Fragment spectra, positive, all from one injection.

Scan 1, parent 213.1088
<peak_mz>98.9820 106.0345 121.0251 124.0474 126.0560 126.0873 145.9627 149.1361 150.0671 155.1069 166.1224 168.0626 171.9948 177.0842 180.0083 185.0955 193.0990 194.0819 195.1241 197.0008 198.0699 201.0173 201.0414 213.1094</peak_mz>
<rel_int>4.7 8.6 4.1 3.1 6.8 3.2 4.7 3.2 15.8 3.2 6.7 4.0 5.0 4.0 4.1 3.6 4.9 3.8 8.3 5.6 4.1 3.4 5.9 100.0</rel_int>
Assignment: No annotation. It comes off at 3.1 min.

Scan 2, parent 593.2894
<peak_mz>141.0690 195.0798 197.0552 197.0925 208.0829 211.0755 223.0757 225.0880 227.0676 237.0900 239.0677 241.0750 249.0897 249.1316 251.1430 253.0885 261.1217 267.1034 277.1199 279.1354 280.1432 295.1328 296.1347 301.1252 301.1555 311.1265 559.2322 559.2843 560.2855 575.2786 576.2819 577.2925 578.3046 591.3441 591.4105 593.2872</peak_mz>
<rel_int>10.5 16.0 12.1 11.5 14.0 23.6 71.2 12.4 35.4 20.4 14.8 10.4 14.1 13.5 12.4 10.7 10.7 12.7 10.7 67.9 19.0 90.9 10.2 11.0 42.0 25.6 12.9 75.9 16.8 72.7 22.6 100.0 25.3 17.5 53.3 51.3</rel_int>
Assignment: Neutral losses: H2O to 575.2786. Fragments with one fitting formula: 141.0690 C11H9+. Ranked ion formulas (unconfirmed): C30H45N2O8S+, score 0.19. It comes off at 5.9 min.

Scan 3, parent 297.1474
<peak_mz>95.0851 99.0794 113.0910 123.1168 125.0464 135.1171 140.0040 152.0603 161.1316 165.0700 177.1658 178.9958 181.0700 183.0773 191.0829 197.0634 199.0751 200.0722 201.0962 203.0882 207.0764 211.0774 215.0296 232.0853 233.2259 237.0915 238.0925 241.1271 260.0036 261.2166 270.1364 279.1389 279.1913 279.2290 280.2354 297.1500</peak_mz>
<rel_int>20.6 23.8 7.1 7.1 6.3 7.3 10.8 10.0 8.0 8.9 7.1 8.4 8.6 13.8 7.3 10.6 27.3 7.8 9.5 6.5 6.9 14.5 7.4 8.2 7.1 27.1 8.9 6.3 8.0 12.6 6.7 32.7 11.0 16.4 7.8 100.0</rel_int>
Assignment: Neutral losses: HCN to 270.1364. Fragments with one fitting formula: 161.1316 C12H17+, 135.1171 C10H15+, 123.1168 C9H15+, 95.0851 C7H11+. It comes off at 4.7 min.

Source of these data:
Organism or sample type: Homo sapiens
Acquired on: maXis
Material: feces
Dataset: Danone fermentation study
